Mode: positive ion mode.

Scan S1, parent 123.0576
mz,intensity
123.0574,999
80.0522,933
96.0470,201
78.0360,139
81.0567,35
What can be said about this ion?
Neutral losses: HCN to 96.0470, HNCO to 80.0522, CH3NO to 78.0360. Retention 24 s.

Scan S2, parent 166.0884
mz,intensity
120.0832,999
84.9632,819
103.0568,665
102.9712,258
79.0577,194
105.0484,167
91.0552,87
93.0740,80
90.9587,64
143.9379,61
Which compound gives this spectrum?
The ion is C9H12NO2+. This scan alone may not settle the call. Much of the strong signal is not assigned to this ion. Retention 51 s.

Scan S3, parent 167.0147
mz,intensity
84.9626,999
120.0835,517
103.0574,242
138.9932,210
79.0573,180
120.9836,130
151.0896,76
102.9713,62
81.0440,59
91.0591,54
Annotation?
Reads as calcium adduct ion (CaC5H7N2O2+). This scan alone may not settle the call. Retention 38 s.

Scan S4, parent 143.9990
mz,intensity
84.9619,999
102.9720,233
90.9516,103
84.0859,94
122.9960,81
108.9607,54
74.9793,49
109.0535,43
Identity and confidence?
Reads as inorganic or metal-containing ion. This scan alone may not settle the call. Retention 39 s.

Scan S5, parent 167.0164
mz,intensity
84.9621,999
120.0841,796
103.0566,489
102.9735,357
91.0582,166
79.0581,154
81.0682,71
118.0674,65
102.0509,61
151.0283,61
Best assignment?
Reads as inorganic or metal-containing ion. This scan alone may not settle the call. Retention 45 s.

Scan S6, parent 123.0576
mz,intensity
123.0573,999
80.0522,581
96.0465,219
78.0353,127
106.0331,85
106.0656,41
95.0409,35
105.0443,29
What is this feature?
Neutral losses: HCN to 96.0465, HNCO to 80.0522, CH3NO to 78.0353. Retention 52 s.

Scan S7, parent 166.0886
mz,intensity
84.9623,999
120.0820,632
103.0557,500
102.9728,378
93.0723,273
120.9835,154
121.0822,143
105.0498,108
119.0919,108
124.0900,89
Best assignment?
Tentative composition C9H12NO2+. This scan alone may not settle the call. Much of the strong signal is not assigned to this ion. Retention 40 s.

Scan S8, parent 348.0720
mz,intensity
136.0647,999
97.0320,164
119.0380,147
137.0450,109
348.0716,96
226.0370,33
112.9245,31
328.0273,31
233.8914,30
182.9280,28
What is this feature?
The ion is C10H15N5O7P+. Retention 25 s.

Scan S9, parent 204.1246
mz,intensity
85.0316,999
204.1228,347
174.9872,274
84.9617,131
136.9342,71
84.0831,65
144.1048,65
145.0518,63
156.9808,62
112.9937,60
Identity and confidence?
Tentative composition C9H18NO4+. This scan alone may not settle the call. Much of the strong signal is not assigned to this ion. Retention 24 s.

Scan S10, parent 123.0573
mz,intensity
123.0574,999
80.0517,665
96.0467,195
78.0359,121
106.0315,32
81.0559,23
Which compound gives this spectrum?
Neutral losses: HCN to 96.0467, HNCO to 80.0517, CH3NO to 78.0359. Retention 22 s.

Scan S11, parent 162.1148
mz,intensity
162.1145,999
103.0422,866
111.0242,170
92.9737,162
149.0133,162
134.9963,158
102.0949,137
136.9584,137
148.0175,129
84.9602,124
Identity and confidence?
Tentative composition C7H16NO3+. This scan alone may not settle the call. Much of the strong signal is not assigned to this ion. Retention 24 s.

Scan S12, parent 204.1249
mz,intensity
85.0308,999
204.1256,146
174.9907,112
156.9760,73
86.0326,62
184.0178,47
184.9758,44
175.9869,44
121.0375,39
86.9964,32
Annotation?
The ion is C9H18NO4+. This scan alone may not settle the call. Much of the strong signal is not assigned to this ion. Retention 22 s.

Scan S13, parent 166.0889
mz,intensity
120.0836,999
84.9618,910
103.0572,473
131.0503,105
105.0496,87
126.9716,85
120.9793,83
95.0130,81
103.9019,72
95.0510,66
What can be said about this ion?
Neutral losses: H2O + NH3 to 131.0503, CH2O2 to 120.0836. Fragments with one fitting formula: 95.0510 C6H7O+. Retention 43 s.

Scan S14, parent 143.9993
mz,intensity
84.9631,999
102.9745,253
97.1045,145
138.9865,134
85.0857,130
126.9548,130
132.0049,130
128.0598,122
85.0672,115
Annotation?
Reads as inorganic or metal-containing ion. This scan alone may not settle the call. Retention 36 s.

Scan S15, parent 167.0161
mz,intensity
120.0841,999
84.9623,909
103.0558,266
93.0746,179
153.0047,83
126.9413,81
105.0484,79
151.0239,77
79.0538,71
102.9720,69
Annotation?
Reads as inorganic or metal-containing ion. This scan alone may not settle the call. Retention 52 s.

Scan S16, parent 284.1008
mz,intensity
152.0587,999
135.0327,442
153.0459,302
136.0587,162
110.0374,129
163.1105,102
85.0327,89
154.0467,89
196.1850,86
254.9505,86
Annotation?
[M+H]+ of C10H13N5O5; best candidate, uncertain: Guanosine, Nc1nc2c(ncn2C2OC(CO)C(O)C2O)c(=O)[nH]1. Retention 40 s.
Structure candidates for C10H13N5O5 [M+H]+, most likely first: Guanosine, Nc1nc2c(ncn2C2OC(CO)C(O)C2O)c(=O)[nH]1 (69%); something else (31%)

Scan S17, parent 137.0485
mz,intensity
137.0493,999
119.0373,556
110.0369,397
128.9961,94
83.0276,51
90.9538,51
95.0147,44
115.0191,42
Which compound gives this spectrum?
Neutral losses: H2O to 119.0373, HCN to 110.0369. Retention 31 s.

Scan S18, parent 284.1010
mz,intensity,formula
152.0588,999,
79.0574,179,
110.0385,170,
153.0331,112,
215.0619,99,
123.0553,92,C6H7N2O+
135.0313,92,C5H3N4O+
258.9398,92,
81.0707,87,C6H9+
203.0256,85,
Best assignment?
C10H14N5O5+; most likely C10H13N5O5 as [M+H]+. No structure assigned. Retention 39 s.
Structure candidates for C10H13N5O5 [M+H]+, most likely first: Guanosine, Nc1nc2c(ncn2C2OC(CO)C(O)C2O)c(=O)[nH]1 (23%); Crotonoside, Nc1nc(O)nc2c1ncn2C1OC(CO)C(O)C1O (4%); something else (73%)

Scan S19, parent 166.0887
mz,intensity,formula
120.0825,999,C8H10N+ phenylalanine immonium
84.9632,591,
103.0560,245,C8H7+ loss of CH5NO2
79.0556,112,C6H7+ (piece *c1ccccc1)
121.0863,85,
102.9732,82,
113.9759,71,
95.0513,43,
90.9505,42,
125.0679,42,
What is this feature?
Likely Phenylalanine, NC(Cc1ccccc1)C(=O)O (C9H11NO2, [M+H]+). Retention 52 s.
Structure candidates for C9H11NO2 [M+H]+, most likely first: Phenylalanine, NC(Cc1ccccc1)C(=O)O (81%); something else (19%)

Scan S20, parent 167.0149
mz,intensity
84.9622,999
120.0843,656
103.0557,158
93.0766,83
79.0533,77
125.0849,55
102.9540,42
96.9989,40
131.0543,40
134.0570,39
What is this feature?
Reads as calcium adduct ion (CaC5H7N2O2+). This scan alone may not settle the call. Retention 35 s.

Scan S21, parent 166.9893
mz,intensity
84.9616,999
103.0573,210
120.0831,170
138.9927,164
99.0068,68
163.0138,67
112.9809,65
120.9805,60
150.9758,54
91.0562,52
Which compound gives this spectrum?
Reads as inorganic or metal-containing ion. This scan alone may not settle the call. Retention 30 s.

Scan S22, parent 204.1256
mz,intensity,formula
85.0303,999,C4H5O2+
204.1254,291,precursor
84.0840,107,
105.0046,92,
144.1027,91,C7H14NO2+ loss of C2H4O2
84.9614,88,
179.9751,57,
156.9787,54,
176.9893,54,
109.0789,53,
Annotation?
The ion is C9H18NO4+. This scan alone may not settle the call. Retention 25 s.

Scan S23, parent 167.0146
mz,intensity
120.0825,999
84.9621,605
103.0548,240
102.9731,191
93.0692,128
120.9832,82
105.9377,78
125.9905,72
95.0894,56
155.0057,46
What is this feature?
Reads as calcium adduct ion (CaC5H7N2O2+). This scan alone may not settle the call. Retention 41 s.

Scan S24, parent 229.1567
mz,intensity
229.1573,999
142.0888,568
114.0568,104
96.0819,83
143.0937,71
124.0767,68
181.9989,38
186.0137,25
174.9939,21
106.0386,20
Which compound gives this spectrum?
Tentative composition C11H21N2O3+. This scan alone may not settle the call. Retention 18 s.

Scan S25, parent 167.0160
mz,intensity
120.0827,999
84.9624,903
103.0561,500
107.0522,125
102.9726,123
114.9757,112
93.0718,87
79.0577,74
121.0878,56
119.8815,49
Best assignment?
Reads as inorganic or metal-containing ion. This scan alone may not settle the call. Retention 48 s.

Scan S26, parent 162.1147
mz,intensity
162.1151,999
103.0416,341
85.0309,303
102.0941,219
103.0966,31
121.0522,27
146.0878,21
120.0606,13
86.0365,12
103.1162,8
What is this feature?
Neutral losses: C3H9N to 103.0416, C2H4O2 to 102.0941. Retention 16 s.

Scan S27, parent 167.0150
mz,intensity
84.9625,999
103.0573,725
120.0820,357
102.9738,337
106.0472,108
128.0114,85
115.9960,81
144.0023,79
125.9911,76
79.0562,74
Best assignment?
Reads as calcium adduct ion (CaC5H7N2O2+). This scan alone may not settle the call. Retention 37 s.

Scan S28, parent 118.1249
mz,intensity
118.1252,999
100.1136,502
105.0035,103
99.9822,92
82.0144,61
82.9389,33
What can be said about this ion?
Neutral losses: H2O to 100.1136. Fragments with one fitting formula: 100.1136 C6H14N+. Retention 21 s.

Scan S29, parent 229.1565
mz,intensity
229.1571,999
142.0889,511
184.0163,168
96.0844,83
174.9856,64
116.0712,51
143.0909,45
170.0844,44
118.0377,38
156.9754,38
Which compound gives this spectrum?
The ion is C11H21N2O3+. This scan alone may not settle the call. Retention 19 s.

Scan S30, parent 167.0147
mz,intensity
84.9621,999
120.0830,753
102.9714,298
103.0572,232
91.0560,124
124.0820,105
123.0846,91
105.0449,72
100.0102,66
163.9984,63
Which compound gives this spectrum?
Reads as inorganic or metal-containing ion. This scan alone may not settle the call. Retention 42 s.

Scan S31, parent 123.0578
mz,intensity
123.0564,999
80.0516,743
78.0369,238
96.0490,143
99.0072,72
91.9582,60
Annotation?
Neutral losses: HNCO to 80.0516, CH3NO to 78.0369. Retention 50 s.

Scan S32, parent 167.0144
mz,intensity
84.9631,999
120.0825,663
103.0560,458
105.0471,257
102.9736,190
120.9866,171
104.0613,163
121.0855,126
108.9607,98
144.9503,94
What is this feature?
Reads as calcium adduct ion (CaC5H7N2O2+). This scan alone may not settle the call. Retention 46 s.

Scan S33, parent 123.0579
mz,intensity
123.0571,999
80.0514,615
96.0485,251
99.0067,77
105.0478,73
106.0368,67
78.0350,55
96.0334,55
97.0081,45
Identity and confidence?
Neutral losses: H2O to 105.0478, HNCO to 80.0514. Fragments with one fitting formula: 80.0514 C5H6N+. Retention 14 s.

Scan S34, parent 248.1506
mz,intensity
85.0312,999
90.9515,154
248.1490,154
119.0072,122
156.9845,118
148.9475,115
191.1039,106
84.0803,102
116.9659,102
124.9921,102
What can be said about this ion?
The ion is C11H22NO5+. This scan alone may not settle the call. Much of the strong signal is not assigned to this ion. Retention 30 s.

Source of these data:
Organism or sample type: Mus musculus
Acquired on: maXis
This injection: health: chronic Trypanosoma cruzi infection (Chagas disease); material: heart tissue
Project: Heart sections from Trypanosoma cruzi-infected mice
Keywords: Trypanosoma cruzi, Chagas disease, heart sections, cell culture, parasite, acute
